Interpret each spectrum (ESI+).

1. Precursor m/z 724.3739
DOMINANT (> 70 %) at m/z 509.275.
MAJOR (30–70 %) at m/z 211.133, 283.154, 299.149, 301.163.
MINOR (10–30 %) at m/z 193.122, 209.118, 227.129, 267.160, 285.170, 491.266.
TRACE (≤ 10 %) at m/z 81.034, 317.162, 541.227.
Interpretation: Composition C33H58NO16+; not identified further. Eluted at 5.7 min.

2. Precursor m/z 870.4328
DOMINANT (> 70 %) at m/z 193.123 [C12H17O2+], 211.133 [C12H19O3+], 285.170 [C15H25O5+].
MAJOR (30–70 %) at m/z 81.034 [C5H5O+], 267.159, 283.154, 301.165 [C15H25O6+], 439.268, 493.280, 511.291 [C27H43O9+].
MINOR (10–30 %) at m/z 109.102 [C8H13+], 175.112 [C12H15O+], 209.118 [C12H17O3+], 227.127.
Interpretation: Tentative composition C39H68NO20+. Eluted at 5.7 min.

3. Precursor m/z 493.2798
DOMINANT (> 70 %) at m/z 493.280 [C27H41O8+ precursor].
MAJOR (30–70 %) at m/z 81.034 [C5H5O+], 163.112 [C11H15O+], 193.123 [C12H17O2+], 209.117 [C12H17O3+], 211.133 [C12H19O3+], 475.269.
MINOR (10–30 %) at m/z 83.086 [C6H11+], 95.050 [C6H7O+], 175.112 [C12H15O+], 227.128, 247.133 [C15H19O3+], 267.159, 283.154 [C15H23O5+].
Interpretation: Tentative composition C27H41O8+. Eluted at 5.7 min.

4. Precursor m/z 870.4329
DOMINANT (> 70 %) at m/z 211.133 [C12H19O3+], 301.165 [C15H25O6+].
MAJOR (30–70 %) at m/z 193.122 [C12H17O2+], 267.159 [C15H23O4+], 285.170 [C15H25O5+], 511.291 [C27H43O9+].
MINOR (10–30 %) at m/z 81.034 [C5H5O+], 83.086 [C6H11+], 175.112 [C12H15O+], 199.133 [C11H19O3+], 227.128 [C12H19O4+], 283.154 [C15H23O5+], 439.270 [C24H39O7+], 493.280 [C27H41O8+].
Interpretation: Tentative composition C39H68NO20+. Eluted at 5.7 min.

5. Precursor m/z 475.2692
DOMINANT (> 70 %) at m/z 475.269 [C27H39O7+ precursor].
MAJOR (30–70 %) at m/z 247.133 [C15H19O3+], 383.221.
MINOR (10–30 %) at m/z 81.034 [C5H5O+], 83.086 [C6H11+], 109.102 [C8H13+], 153.128 [C10H17O+], 163.113 [C11H15O+], 181.124 [C11H17O2+], 193.123 [C12H17O2+], 227.127, 365.214 [C24H29O3+ loss of C3H10O4], 401.234 [C24H33O5+ loss of C3H6O2], 457.259.
Interpretation: Composition C27H39O7+; not identified further. Eluted at 5.7 min.

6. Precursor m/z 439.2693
DOMINANT (> 70 %) at m/z 439.273 [C24H39O7+ precursor].
MAJOR (30–70 %) at m/z 109.102 [C8H13+], 193.123 [C12H17O2+], 211.133 [C12H19O3+].
MINOR (10–30 %) at m/z 67.055 [C5H7+], 81.034 [C5H5O+], 173.117 [C9H17O3+].
TRACE (≤ 10 %) at m/z 83.086 [C6H11+], 97.041, 119.085 [C9H11+], 147.116, 155.107 [C9H15O2+], 157.102 [C12H13+], 175.112 [C12H15O+].
Interpretation: Tentative composition C24H39O7+. Eluted at 5.7 min.
Chance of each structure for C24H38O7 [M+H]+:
Sterepinic acid B, CC(C)=CCC(C=C(CCO)COC(=O)C(C=C(CO)CCO)CC=C(C)C)C(=O)O: 0.34
Sterepinic acid C, CC(C)=CCC(C=C(CO)CCOC(=O)C(C=C(CO)CCO)CC=C(C)C)C(=O)O: 0.14
something else: 0.52

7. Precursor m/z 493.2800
DOMINANT (> 70 %) at m/z 493.281 [C27H41O8+ precursor].
MAJOR (30–70 %) at m/z 81.034 [C5H5O+], 163.112 [C11H15O+], 193.123 [C12H17O2+], 211.133 [C12H19O3+], 227.128 [C12H19O4+], 247.133 [C15H19O3+], 267.161 [C15H23O4+], 475.268.
MINOR (10–30 %) at m/z 83.086 [C6H11+], 135.117 [C10H15+], 209.117 [C12H17O3+], 283.155 [C15H23O5+], 331.082.
Interpretation: Tentative composition C27H41O8+. Eluted at 5.7 min.

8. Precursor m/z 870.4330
DOMINANT (> 70 %) at m/z 193.122 [C12H17O2+], 211.133 [C12H19O3+], 285.170 [C15H25O5+], 493.280 [C27H41O8+].
MAJOR (30–70 %) at m/z 81.034 [C5H5O+], 267.159 [C15H23O4+], 283.154, 439.266 [C31H35O2+], 511.293 [C27H43O9+].
MINOR (10–30 %) at m/z 109.101 [C8H13+], 163.111 [C11H15O+], 209.118 [C12H17O3+], 227.128 [C12H19O4+], 301.165 [C15H25O6+].
Interpretation: Tentative composition C39H68NO20+. Eluted at 5.7 min.

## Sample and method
Species: Cercis canadensis
Instrument: Orbitrap Fusion
Setting: botanical garden, adult live plants
Project: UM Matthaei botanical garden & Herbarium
Tags: Plant peptides
MassIVE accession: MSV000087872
